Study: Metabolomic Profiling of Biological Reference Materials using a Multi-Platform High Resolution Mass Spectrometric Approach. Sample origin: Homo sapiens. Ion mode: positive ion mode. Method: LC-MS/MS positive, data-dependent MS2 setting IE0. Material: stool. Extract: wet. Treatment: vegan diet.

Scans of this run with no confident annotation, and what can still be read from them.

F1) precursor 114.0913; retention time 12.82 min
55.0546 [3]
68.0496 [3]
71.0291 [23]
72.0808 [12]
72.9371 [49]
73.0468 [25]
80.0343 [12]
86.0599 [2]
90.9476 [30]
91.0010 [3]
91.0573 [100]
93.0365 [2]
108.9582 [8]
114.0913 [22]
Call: The ion is C6H12NO+. This ion alone may not settle the call. Some main peaks are unassigned, so the spectrum may be mixed.

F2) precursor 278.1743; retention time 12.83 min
69.0698 [2]
86.0963 [69] "C5H12N+ from *N1CCCCC1"
92.0806 [2]
93.0695 [2]
139.0157 [1]
149.0597 [2]
182.1248 [2]
193.0859 [3] "C11H13O3+ from *C(=O)CCCCc1ccc(O)c(O)c1"
236.1721 [2]
249.7166 [2]
276.0781 [2]
278.1747 [100] "C16H24NO3+ precursor"
Call: Likely O=C(CCCCc1ccc(O)c(O)c1)N1CCCCC1 (C16H23NO3, [M+H]+). Class: Piperidines.
Possible structures for C16H23NO3 [M+H]+ (probability): O=C(CCCCc1ccc(O)c(O)c1)N1CCCCC1 0.78; other 0.22

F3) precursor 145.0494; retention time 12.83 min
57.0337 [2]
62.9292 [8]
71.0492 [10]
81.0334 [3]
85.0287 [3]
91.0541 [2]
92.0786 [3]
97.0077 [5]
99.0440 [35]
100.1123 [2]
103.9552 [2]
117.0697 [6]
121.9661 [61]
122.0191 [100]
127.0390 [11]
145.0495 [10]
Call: The ion is C6H9O4+. Some main peaks are unassigned, so the spectrum may be mixed.

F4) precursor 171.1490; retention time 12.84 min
55.0545 [4] "C4H7+"
69.0698 [1]
72.0444 [25] "C3H6NO+ (loss of C6H13N)"
83.0854 [8] "C6H11+ (loss of C3H8N2O)"
89.0709 [48] "C3H9N2O+ (loss of C6H10)"
97.1010 [2] "C7H13+ (loss of C2H6N2O)"
128.9505 [1]
135.1169 [1]
171.1491 [100] "C9H19N2O+ precursor"
Call: Ion C9H19N2O+, likely [M+H]+ of C9H18N2O; structure open.
Possible structures for C9H18N2O [M+H]+ (probability): 3-Cyclohexyl-1,1-dimethylurea, CN(C)C(=O)NC1CCCCC1 0.28; other 0.72

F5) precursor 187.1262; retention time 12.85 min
55.9345 [5]
66.9210 [5]
83.0856 [21] "C6H11+ from *C1CCCCC1"
88.0215 [96] "C3H6NS+ (loss of C6H13N)"
128.1065 [8]
145.1014 [8]
145.1342 [6]
152.0905 [5]
163.0431 [5]
181.9507 [10]
187.1263 [100] "C9H19N2S+ precursor"
Call: Likely 3-cyclohexyl-1,1-dimethylthiourea, CN(C)C(=S)NC1CCCCC1 (C9H18N2S, [M+H]+). A better scan would help confirm this.
Possible structures for C9H18N2S [M+H]+ (probability): 3-cyclohexyl-1,1-dimethylthiourea, CN(C)C(=S)NC1CCCCC1 0.71; other 0.29

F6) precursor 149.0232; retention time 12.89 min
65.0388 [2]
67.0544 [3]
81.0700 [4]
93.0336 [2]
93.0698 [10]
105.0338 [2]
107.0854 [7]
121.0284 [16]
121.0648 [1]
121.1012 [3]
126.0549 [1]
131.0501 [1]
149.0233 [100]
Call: The ion is C8H5O3+. Possibly formed in the source.

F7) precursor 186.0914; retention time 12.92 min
69.0337 [1] "C4H5O+"
85.0284 [1]
114.0551 [2]
126.0551 [3]
126.0916 [1]
140.0713 [1]
143.0732 [2] "C10H9N+•"
144.0809 [8] "C10H10N+ (loss of C2H2O)"
158.0835 [1]
158.0966 [3] "C11H12N+ (loss of CO)"
168.0807 [14] "C12H10N+ (loss of H2O)"
171.0678 [1]
186.0914 [100] "C12H12NO+ precursor"
Call: Ion C12H12NO+, likely [M+H]+ of C12H11NO; structure open.

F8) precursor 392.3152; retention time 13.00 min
95.0855 [4] "C7H11+"
109.1011 [5] "C8H13+"
121.1012 [4] "C9H13+"
135.1166 [5] "C10H15+"
147.1171 [5] "C11H15+"
149.1321 [6] "C11H17+"
161.1323 [4] "C12H17+"
163.1478 [6] "C12H19+"
175.1480 [4]
193.1221 [5] "C12H17O2+"
195.1374 [6] "C12H19O2+"
215.1788 [7] "C16H23+"
221.1536 [5] "C14H21O2+"
247.1684 [6] "C16H23O2+"
261.1849 [4] "C17H25O2+"
275.2001 [4] "C18H27O2+"
311.2730 [5] "C23H35+ (loss of CH7NO3)"
321.2599 [6]
339.2675 [7] "C24H35O+ (loss of 2 H2O + NH3)"
357.2783 [87] "C24H37O2+ (loss of H2O + NH3)"
374.3048 [100] "C24H40NO2+ (loss of H2O)"
392.3159 [26] "C24H42NO3+ precursor"
Call: [M+H]+ of C24H41NO3; a weak lead is CC(CCC(=O)O)C1CCC2C3C(O)CC4CC(N)CCC4(C)C3CCC12C or something close to it.
Possible structures for C24H41NO3 [M+H]+ (probability): CC(CCC(=O)O)C1CCC2C3C(O)CC4CC(N)CCC4(C)C3CCC12C 0.12; CC(CCC(=O)O)C1CCC2C3CCC4CC(N)CCC4(C)C3CC(O)C12C 0.08; other 0.80

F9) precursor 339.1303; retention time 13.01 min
81.0698 [4] "C6H9+"
84.8694 [3]
178.1172 [3]
257.1534 [7]
293.1257 [7] "C16H18N2NaO2+ (loss of CH2O2)"
298.1086 [4]
311.1366 [13] "C16H20N2NaO3+ (loss of CO)"
321.1196 [16] "C17H18N2NaO3+ (loss of H2O)"
321.1793 [4]
321.2210 [8]
339.1310 [100] "C17H20N2NaO4+ precursor"
Call: Ion C17H20N2NaO4+, likely [M+Na]+ of C17H20N2O4; structure open. Class: Tetrapyrroles and derivatives. This ion alone may not settle the call.

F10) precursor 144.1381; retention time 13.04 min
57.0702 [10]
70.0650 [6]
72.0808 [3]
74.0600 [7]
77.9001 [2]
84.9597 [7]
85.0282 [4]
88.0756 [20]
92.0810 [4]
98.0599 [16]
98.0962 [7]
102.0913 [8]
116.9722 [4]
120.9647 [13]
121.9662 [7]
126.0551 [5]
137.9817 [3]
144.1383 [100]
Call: Ion C8H18NO+, likely [M+H]+ of C8H17NO; structure open.

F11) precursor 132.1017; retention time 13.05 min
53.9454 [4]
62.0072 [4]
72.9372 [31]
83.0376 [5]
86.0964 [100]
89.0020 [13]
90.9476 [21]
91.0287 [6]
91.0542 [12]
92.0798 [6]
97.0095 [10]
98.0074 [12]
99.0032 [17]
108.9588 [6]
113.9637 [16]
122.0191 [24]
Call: [M+H]+ of C6H13NO2; a weak lead is Leucine, CC(C)CC(N)C(=O)O or something close to it. Some main peaks are unassigned, so the spectrum may be mixed.

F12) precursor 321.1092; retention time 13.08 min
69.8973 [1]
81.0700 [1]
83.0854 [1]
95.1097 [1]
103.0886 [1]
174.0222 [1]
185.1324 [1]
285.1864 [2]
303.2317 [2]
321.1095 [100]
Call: The ion is C18H18NaO4+. This ion alone may not settle the call.

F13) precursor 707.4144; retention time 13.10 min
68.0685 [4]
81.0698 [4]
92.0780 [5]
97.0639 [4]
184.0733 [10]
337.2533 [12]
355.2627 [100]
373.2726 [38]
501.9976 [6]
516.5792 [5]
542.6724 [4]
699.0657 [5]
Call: Tentative formulas, best first: C42H59O9+ (62% of fragment height). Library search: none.

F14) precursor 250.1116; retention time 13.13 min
69.0700 [7] "C5H9+ from *CC=C(C)C"
182.0495 [99] "C6H8N5S+ from *Nc1nc(SC)nc2nc[nH]c12"
194.0489 [18] "C7H8N5S+ from *CNc1nc(SC)nc2nc[nH]c12"
250.1121 [100] "C11H16N5S+ precursor"
Call: Likely N-(3-methylbut-2-enyl)-2-methylsulfanyl-7H-purin-6-amine, CSc1nc(NCC=C(C)C)c2[nH]cnc2n1 (C11H15N5S, [M+H]+).
Possible structures for C11H15N5S [M+H]+ (probability): N-(3-methylbut-2-enyl)-2-methylsulfanyl-7H-purin-6-amine, CSc1nc(NCC=C(C)C)c2[nH]cnc2n1 0.74; other 0.26

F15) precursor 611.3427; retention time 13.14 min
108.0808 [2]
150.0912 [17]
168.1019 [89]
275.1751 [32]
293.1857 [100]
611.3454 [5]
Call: Fragments with one fitting formula: 150.0912 C9H12NO+. Tentative formulas, best first: C33H47N4O7+ (97% of fragment height). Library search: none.

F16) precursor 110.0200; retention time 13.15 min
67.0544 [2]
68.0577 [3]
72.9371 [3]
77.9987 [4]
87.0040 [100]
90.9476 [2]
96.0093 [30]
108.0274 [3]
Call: Probably not a sample metabolite as such: magnesium adduct ion, MgC2H4N3O+.

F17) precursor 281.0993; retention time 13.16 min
107.0491 [5] "C7H7O+"
133.0647 [100] "C9H9O+"
149.0597 [14] "C9H9O2+"
195.0627 [14] "C8H12NaO4+ (loss of C4H6O2)"
245.0959 [6]
263.1064 [30]
281.0970 [27] "C12H18NaO6+ precursor"
Call: Tentative composition C12H18NaO6+. This ion alone may not settle the call.

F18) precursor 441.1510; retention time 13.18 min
69.0734 [1]
73.0960 [1]
81.0699 [1] "C6H9+"
90.9771 [1]
92.0789 [2]
95.0033 [2]
107.0851 [1] "C8H11+"
110.0113 [1]
119.0491 [26] "C8H7O+"
119.0857 [2] "C9H11+"
135.1169 [2] "C10H15+"
184.0733 [5] "C9H12O4+•"
205.7934 [2]
305.0992 [19] "C14H18NaO6+"
309.3802 [1]
413.0557 [2]
441.1513 [100] "C22H26NaO8+ precursor"
Call: Ion C22H26NaO8+, likely [M+Na]+ of C22H26O8; structure open.
Possible structures for C22H26O8 [M+Na]+ (probability): Cc1ccc(C(=O)OCC(O)C(O)C(O)C(O)COC(=O)c2ccc(C)cc2)cc1 (in silico) 0.14; other 0.86

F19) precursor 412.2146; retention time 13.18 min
57.0703 [3]
61.8960 [4]
62.9235 [3]
71.0856 [5] "C5H11+"
81.0699 [5] "C6H9+"
82.9463 [4]
128.1712 [4]
184.0732 [30] "C9H12O4+•"
185.0772 [5]
263.2005 [10] "C17H27O2+"
315.1475 [6]
322.1833 [6] "C18H28NO2S+ (loss of C3H6O3)"
330.1888 [19] "C20H28NOS+ (loss of CH6O4)"
348.1986 [100] "C20H30NO2S+ (loss of CH2O2 + H2O)"
366.2094 [47] "C20H32NO3S+ (loss of CH2O2)"
376.1951 [6] "C21H30NO3S+ (loss of 2 H2O)"
394.2042 [40] "C21H32NO4S+ (loss of H2O)"
394.2513 [6]
408.1015 [5]
412.2143 [84] "C21H34NO5S+ precursor"
Call: Tentative composition C21H34NO5S+.

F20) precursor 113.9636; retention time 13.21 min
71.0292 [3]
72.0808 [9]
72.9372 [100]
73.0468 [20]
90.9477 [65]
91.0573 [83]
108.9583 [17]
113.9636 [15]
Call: Probably not a sample metabolite as such: iron adduct ion, FeC2H4NO+.

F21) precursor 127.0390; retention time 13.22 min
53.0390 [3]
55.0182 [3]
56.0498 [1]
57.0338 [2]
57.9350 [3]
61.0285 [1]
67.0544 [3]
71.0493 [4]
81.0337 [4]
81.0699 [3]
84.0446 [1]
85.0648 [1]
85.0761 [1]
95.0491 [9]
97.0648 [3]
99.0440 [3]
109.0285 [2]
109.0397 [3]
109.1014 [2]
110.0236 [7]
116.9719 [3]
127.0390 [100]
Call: The ion is C6H7O3+.

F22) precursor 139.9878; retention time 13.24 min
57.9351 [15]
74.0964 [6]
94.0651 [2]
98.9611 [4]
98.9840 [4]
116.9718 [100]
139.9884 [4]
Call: Likely inorganic or metal-containing ion.
